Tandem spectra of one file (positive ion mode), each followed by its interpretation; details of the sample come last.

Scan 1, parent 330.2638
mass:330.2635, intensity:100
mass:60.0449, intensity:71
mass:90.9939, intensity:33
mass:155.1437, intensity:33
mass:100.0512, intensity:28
Best ion formula, uncertain: C18H36NO4+. Confidence 0.70. RT 4.7 min.
Peak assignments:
  60.0449 C2H6NO+
  155.1437 C10H19O+
  330.2635 precursor

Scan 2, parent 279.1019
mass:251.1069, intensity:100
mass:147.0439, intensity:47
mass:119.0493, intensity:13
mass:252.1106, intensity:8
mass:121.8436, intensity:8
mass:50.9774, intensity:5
Neutral losses: CO to 251.1069. Candidate ion formulas, none certain: C18H15O3+, score 0.78. Under C18H15O3+: peaks explained: 251.1069 C17H15O2+, 147.0439 C9H7O2+, 119.0493 C8H7O+. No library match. RT 2.9 min.

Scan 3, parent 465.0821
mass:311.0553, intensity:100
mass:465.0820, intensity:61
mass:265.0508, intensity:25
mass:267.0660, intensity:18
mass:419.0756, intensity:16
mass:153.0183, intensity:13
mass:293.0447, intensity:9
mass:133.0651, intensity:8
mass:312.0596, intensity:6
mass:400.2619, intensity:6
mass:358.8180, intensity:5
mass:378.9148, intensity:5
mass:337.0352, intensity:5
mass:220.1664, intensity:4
Ion C24H17O10+, likely [M+H]+ of C24H16O10; structure open. Confidence 0.88. RT 3.8 min.
Peak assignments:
  133.0651 C9H9O+
  153.0183 C7H5O4+
  267.0660 C16H11O4+
  293.0447 C17H9O5+
  311.0553 C17H11O6+
  419.0756 C23H15O8+
  465.0820 precursor

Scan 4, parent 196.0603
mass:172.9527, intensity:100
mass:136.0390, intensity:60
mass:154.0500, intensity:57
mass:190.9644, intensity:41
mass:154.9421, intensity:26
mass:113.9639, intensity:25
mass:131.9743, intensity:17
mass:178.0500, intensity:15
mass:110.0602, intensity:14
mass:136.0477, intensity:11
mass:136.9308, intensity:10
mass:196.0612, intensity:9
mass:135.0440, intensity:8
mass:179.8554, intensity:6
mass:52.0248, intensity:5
Best ion formula, uncertain: C9H10NO4+. Some main peaks are unassigned, so the spectrum may be mixed. RT 1.2 min.

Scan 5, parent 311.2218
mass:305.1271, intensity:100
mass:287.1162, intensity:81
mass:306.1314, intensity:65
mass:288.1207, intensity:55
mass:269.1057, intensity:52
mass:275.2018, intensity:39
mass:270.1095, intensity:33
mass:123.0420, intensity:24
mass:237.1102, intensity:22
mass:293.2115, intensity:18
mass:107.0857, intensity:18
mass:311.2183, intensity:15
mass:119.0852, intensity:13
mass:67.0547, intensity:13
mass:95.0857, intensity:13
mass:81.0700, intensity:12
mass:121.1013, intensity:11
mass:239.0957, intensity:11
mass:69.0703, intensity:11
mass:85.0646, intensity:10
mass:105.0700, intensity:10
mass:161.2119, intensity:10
The ion is C18H31O4+. A better scan would help confirm this. Some main peaks are unassigned, so the spectrum may be mixed. RT 4.5 min.

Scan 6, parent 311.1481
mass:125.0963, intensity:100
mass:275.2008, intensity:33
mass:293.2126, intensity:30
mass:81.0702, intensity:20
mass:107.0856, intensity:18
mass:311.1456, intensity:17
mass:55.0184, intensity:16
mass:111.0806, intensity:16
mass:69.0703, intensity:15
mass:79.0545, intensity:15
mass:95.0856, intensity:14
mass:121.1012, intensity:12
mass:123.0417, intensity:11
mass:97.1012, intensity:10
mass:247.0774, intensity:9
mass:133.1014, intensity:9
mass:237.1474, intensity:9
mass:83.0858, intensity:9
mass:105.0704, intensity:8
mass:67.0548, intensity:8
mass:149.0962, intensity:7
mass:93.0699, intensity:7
Small ions: 149.0962 C10H13O+, 133.1014 C10H13+, 125.0963 C8H13O+, 121.1012 C9H13+, 111.0806 C7H11O+, 107.0856 C8H11+, 105.0704 C8H9+, 97.1012 C7H13+, 95.0856 C7H11+, 93.0699 C7H9+, 83.0858 C6H11+, 81.0702 C6H9+, 79.0545 C6H7+, 69.0703 C5H9+. No confident formula. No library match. RT 3.5 min.

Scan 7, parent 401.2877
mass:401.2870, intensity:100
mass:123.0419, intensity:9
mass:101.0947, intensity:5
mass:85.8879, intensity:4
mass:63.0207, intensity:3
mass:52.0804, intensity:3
Best ion formula, uncertain: C20H42NaO6+. Another ion of the same compound would help confirm this. RT 3.7 min.

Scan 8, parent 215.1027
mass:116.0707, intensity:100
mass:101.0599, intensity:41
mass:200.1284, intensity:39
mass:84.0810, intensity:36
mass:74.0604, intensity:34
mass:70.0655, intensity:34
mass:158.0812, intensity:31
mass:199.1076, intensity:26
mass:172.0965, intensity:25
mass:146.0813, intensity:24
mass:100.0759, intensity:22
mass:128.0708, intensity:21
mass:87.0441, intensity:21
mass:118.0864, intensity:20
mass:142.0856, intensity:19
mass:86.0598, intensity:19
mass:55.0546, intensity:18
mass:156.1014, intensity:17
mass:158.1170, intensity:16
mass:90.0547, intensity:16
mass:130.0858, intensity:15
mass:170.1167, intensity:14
Ion C9H15N2O4+, likely [M+H]+ of C9H14N2O4; structure open. Likely class: Carboxylic acids and derivatives. Confidence 0.82. RT 0.3 min.
Peak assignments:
  55.0546 C4H7+
  70.0655 C4H8N+
  74.0604 C3H8NO+
  84.0810 C5H10N+
  86.0598 C4H8NO+
  87.0441 C4H7O2+
  90.0547 C3H8NO2+
  100.0759 C5H10NO+
  101.0599 C5H9O2+
  116.0707 C5H10NO2+
  118.0864 C5H12NO2+
  128.0708 C6H10NO2+
  130.0858 C6H12NO2+
  142.0856 C7H12NO2+
  146.0813 C6H12NO3+
  156.1014 C8H14NO2+
  158.0812 C7H12NO3+
  172.0965 C8H14NO3+

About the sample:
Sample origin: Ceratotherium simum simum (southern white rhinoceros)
Instrument: Q Exactive
Preparation in this study: Feces extracted with methanol-water (1:1); C18 reverse-phase UHPLC; Thermo Q Exactive, positive ESI, data-dependent LC-MS/MS.
Latitude and longitude as deposited: 32.88 N, 117.23 W
Setting: zoo
Material: feces
Method: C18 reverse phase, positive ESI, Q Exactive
Sex: female
Health: healthy
Extract: methanol-water (1:1)
Study: SD Zoo - Rhino fecal samples 2019
MassIVE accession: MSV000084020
